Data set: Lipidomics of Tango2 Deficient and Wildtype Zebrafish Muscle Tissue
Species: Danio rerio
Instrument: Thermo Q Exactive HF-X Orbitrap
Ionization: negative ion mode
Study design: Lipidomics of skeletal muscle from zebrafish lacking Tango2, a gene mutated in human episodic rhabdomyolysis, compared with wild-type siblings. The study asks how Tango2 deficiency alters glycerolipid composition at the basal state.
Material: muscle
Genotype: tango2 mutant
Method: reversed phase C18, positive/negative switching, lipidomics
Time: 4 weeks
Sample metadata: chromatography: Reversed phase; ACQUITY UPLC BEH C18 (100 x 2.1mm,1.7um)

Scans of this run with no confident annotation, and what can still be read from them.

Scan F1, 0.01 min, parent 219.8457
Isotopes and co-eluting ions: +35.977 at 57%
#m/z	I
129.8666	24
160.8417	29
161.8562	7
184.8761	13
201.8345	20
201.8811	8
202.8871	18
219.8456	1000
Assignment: Likely inorganic or metal-containing ion. (p = 0.80)

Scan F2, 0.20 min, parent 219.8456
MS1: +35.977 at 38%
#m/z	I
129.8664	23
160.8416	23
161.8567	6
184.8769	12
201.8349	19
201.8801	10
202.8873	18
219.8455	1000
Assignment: Likely inorganic or metal-containing ion. (p = 0.80)

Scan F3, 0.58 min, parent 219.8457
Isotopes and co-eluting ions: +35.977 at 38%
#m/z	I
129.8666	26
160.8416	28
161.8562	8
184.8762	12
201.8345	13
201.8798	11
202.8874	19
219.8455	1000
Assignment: Likely inorganic or metal-containing ion. (p = 0.80)

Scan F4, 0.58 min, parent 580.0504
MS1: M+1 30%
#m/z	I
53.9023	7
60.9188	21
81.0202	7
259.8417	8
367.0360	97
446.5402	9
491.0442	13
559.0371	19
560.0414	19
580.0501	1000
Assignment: Unknown.

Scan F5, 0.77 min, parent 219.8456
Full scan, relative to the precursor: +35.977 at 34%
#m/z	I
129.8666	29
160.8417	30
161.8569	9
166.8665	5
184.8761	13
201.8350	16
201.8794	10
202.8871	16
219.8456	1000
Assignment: Likely inorganic or metal-containing ion. (p = 0.80)

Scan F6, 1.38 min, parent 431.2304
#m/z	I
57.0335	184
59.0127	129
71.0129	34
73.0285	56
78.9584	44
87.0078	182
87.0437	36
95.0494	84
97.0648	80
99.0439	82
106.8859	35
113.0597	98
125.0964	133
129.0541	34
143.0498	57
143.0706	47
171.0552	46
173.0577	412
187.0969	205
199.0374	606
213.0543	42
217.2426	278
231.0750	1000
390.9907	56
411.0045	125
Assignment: Low-mass fragments fit 173.0577 C6H9N2O4-. Candidate ion formulas, none certain: C22H31N4O5-, score 0.37. The spectrum may be mixed.

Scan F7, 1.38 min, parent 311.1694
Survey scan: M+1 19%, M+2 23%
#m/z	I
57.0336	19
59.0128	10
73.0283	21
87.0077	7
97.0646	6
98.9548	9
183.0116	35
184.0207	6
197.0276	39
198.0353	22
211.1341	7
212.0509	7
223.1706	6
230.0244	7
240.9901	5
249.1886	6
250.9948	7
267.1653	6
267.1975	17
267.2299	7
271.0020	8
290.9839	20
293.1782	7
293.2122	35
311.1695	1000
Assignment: Likely formula C17H28O3S ([M-H]-, ion C17H27O3S-).

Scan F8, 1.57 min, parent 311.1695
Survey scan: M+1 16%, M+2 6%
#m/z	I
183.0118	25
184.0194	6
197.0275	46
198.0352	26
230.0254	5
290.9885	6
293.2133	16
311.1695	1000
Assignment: Composition C17H27O3S-; not identified further. This scan alone may not settle the call.

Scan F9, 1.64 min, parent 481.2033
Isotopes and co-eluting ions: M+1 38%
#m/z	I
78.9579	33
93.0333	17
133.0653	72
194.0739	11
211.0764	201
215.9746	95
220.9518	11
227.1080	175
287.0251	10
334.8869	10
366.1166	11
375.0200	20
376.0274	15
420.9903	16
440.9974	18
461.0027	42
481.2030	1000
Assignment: Composition C31H29O5-; not identified further.

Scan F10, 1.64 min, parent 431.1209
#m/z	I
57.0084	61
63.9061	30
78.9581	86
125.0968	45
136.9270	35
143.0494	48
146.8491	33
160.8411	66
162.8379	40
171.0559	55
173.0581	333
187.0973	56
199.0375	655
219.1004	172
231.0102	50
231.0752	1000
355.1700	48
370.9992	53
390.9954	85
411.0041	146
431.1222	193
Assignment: Candidate ion formulas, none certain: C19H19N4O8-, score 0.31. The spectrum may be mixed.

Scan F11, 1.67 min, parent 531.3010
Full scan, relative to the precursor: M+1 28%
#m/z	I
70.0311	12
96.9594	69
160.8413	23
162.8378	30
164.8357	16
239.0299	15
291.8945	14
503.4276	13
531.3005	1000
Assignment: Tentative composition C27H47O8S-.

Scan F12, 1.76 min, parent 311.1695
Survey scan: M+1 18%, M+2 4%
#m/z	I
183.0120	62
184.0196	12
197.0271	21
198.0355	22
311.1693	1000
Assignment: Likely formula C17H28O3S ([M-H]-, ion C17H27O3S-). Likely class: Benzene and substituted derivatives. This scan alone may not settle the call. (p = 0.93).
Candidates for C17H28O3S [M-H]-, with the chance of each: 4-undecan-3-ylbenzenesulfonic acid, CCCCCCCCC(CC)c1ccc(S(=O)(=O)O)cc1: 12%; 4-undecan-6-ylbenzenesulfonic acid, CCCCCC(CCCCC)c1ccc(S(=O)(=O)O)cc1: 10%; C11-LAS, CCCCCCC(CCCC)c1ccc(S(=O)(=O)O)cc1: 6%; 4-undecan-2-ylbenzenesulfonic acid, CCCCCCCCCC(C)c1ccc(S(=O)(=O)O)cc1: 6%; none of these: 66%
Assigned peaks: 311.1693 C17H27O3S- precursor; 183.0120 C8H7O3S- loss of C9H20

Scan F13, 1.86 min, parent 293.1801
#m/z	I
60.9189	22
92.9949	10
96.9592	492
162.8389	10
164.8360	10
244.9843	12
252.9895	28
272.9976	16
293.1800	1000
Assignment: Likely formula C14H30O4S ([M-H]-, ion C14H29O4S-).

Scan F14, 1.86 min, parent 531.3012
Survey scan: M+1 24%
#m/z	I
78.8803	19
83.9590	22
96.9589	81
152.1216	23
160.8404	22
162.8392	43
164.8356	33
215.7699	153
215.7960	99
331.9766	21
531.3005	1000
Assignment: Tentative composition C27H47O8S-.

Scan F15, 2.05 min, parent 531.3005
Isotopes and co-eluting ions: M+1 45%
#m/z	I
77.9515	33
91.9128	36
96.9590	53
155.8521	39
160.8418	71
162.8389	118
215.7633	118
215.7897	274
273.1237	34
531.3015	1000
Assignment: Tentative composition C27H47O8S-. This scan alone may not settle the call.

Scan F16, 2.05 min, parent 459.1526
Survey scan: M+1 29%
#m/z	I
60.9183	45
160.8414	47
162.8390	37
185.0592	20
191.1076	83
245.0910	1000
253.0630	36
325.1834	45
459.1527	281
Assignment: Candidate ion formulas, none certain: C21H23N4O8-, score 0.36.
